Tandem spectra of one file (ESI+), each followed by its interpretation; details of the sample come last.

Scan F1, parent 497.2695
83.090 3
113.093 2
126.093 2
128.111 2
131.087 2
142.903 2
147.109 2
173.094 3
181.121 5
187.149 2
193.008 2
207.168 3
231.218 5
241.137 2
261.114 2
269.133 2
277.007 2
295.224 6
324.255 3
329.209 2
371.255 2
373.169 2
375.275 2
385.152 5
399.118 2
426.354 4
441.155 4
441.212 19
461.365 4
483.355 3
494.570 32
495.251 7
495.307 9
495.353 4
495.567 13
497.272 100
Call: Best ion formula, uncertain: C28H42NaO4S+. This scan alone may not settle the call. Observed at 438 s.

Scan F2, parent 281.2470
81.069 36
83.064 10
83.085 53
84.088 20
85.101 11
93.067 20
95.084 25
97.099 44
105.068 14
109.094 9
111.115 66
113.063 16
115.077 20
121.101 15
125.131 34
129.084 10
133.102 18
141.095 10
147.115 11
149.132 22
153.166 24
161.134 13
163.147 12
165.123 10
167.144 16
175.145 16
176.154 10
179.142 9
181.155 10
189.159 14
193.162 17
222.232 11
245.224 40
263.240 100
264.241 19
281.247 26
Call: The ion is C18H33O2+. This scan alone may not settle the call. Observed at 434 s.

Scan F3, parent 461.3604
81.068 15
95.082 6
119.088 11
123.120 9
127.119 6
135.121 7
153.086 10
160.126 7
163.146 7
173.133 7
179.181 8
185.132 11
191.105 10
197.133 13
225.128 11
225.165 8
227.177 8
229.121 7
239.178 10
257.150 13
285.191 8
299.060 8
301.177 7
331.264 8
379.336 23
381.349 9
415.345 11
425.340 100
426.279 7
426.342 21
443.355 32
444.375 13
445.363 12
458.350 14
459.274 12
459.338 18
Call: Best ion formula, uncertain: C29H49O4+. Observed at 427 s.

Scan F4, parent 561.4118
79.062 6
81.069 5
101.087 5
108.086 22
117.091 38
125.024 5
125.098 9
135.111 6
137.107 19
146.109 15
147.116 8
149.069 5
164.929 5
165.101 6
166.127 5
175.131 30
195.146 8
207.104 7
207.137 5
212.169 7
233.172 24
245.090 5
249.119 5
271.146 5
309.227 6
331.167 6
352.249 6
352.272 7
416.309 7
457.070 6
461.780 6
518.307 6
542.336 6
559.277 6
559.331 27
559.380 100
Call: Best ion formula, uncertain: C34H57O6+. This scan alone may not settle the call. Some main peaks are unassigned, so the spectrum may be mixed. Observed at 436 s.

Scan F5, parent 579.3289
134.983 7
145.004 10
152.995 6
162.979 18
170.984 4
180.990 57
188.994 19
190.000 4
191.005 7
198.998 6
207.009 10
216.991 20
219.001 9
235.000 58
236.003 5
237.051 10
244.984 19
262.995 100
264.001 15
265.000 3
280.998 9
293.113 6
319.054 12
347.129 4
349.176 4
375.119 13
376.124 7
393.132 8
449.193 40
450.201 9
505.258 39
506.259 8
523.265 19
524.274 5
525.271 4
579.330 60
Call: Best ion formula, uncertain: C28H52O10P+. Observed at 439 s.
Peak assignments: 579.330: C28H52O10P+ (precursor); 523.265: C24H44O10P+ loss of C4H8; 505.258: C24H42O9P+ loss of C4H10O; 449.193: C20H34O9P+ loss of C8H18O; 393.132: C16H26O9P+ loss of C12H26O; 264.001: C8H9O8P+•; 262.995: C8H8O8P+; 244.984: C8H6O7P+; 237.051: C8H14O6P+; 235.000: C7H8O7P+; 188.994: C6H6O5P+; 180.990: C4H6O6P+; 170.984: C6H4O4P+; 162.979: C4H4O5P+; 152.995: C3H6O5P+; 145.004: C5H6O3P+

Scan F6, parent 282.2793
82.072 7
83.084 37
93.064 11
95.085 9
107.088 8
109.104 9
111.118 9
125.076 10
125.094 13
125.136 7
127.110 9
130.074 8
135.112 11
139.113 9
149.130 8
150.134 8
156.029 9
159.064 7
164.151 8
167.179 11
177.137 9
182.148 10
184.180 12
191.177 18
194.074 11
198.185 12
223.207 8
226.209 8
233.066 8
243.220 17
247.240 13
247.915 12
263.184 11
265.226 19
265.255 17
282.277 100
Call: The ion is C18H36NO+. Observed at 428 s.

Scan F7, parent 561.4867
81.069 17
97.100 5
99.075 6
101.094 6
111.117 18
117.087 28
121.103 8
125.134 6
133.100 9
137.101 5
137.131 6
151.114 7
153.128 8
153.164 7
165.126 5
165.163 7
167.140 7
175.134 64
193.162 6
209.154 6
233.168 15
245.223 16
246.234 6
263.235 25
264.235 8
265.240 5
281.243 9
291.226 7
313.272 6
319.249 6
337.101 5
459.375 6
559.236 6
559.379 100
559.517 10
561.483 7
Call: Best ion formula, uncertain: C36H65O4+. Observed at 435 s.

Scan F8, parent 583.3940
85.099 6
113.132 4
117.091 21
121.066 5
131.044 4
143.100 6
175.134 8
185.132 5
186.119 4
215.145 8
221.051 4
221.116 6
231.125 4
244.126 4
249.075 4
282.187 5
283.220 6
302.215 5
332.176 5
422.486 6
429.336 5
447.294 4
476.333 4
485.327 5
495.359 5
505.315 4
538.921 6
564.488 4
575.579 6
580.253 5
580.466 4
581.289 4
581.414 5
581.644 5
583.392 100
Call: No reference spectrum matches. No formula scored well. By mass alone: 117.091 C6H13O2+, 113.132 C8H17+. Observed at 436 s.

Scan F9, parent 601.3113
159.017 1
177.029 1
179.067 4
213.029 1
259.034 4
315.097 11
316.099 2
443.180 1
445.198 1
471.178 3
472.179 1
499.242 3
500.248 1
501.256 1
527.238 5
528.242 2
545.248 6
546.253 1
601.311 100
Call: Likely formula C28H51O10P ([M+Na]+, ion C28H51NaO10P+). Observed at 441 s.
Peak assignments: 601.311: C28H51NaO10P+ (precursor); 545.248: C24H43NaO10P+ loss of C4H8; 527.238: C24H41NaO9P+ loss of C4H10O; 501.256: C23H43NaO8P+ loss of C5H8O2; 443.180: C19H33NaO8P+ loss of C9H18O2; 259.034: C8H13NaO6P+; 213.029: C7H11NaO4P+; 179.067: C8H12NaO3+; 177.029: C4H11NaO4P+; 159.017: C4H9NaO3P+

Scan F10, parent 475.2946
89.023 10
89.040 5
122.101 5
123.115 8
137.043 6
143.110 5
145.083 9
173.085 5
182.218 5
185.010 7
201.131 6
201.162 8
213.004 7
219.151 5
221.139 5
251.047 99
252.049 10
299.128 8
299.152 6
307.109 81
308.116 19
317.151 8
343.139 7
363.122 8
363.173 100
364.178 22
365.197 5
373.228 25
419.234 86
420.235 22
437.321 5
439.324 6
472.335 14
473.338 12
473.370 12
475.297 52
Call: Tentatively bis(2,4-ditert-butylphenyl) hydrogen phosphate, CC(C)(C)c1ccc(OP(=O)(O)Oc2ccc(C(C)(C)C)cc2C(C)(C)C)c(C(C)(C)C)c1 (C28H43O4P, [M+H]+). Class: Organic phosphoric acids and derivatives. Observed at 433 s.
Peak assignments: 475.297: C28H44O4P+ (precursor); 419.234: C24H36O4P+ loss of C4H8; 363.173: C20H28O4P+ loss of C8H16; 308.116: C16H21O4P+•; 307.109: C16H20O4P+ loss of C12H24; 251.047: C12H12O4P+
Ranked candidates for C28H43O4P [M+H]+: bis(2,4-ditert-butylphenyl) hydrogen phosphate, CC(C)(C)c1ccc(OP(=O)(O)Oc2ccc(C(C)(C)C)cc2C(C)(C)C)c(C(C)(C)C)c1: 51%; none of these: 49%

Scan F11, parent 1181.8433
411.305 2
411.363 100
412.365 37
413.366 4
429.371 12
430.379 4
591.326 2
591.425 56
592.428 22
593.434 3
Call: The ion is C70H117O14+. Some main peaks are unassigned, so the spectrum may be mixed. Observed at 430 s.

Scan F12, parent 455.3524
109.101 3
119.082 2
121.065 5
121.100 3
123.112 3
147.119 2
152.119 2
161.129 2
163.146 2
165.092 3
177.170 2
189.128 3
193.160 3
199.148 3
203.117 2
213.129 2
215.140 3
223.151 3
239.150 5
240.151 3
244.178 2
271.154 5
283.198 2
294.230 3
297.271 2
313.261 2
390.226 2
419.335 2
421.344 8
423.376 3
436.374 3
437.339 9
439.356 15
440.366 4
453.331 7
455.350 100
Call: The ion is C30H47O3+. Observed at 432 s.

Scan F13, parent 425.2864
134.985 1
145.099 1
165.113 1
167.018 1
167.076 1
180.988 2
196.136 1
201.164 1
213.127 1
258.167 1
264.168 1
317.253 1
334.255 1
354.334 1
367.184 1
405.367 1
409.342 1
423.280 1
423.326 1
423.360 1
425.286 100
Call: Best ion formula, uncertain: C22H42NaO6+. This scan alone may not settle the call. Observed at 438 s.

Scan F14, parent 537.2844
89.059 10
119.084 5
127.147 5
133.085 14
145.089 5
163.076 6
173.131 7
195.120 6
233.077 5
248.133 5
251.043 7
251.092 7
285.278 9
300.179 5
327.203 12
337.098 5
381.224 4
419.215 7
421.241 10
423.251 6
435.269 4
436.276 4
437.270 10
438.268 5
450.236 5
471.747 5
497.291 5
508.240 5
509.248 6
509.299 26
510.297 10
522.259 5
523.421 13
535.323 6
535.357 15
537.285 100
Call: Best ion formula, uncertain: C33H37N4O3+. This scan alone may not settle the call. Observed at 427 s.

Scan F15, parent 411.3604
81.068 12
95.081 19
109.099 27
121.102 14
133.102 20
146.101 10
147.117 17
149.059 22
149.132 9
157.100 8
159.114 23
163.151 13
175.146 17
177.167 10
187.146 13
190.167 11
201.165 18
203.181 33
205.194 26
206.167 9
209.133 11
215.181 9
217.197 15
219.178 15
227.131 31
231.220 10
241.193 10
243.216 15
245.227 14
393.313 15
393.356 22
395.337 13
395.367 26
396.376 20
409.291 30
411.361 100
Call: The ion is C29H47O+. This scan alone may not settle the call. Observed at 436 s.

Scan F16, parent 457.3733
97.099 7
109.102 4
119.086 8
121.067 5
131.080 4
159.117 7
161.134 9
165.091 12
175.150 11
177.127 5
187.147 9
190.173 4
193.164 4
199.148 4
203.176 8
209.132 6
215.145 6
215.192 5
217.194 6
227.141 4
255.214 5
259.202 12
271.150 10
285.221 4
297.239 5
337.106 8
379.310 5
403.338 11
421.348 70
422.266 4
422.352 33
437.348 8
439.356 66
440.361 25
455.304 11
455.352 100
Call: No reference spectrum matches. No formula scored well. By mass alone: 159.117 C12H15+, 119.086 C9H11+. Observed at 433 s.

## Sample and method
Organism or sample type: Homo sapiens
Acquired on: maXis
Study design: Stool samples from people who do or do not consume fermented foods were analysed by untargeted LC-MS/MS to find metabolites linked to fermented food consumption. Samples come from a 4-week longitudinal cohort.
Sample metadata: material: feces
Project: Danone fermentation study
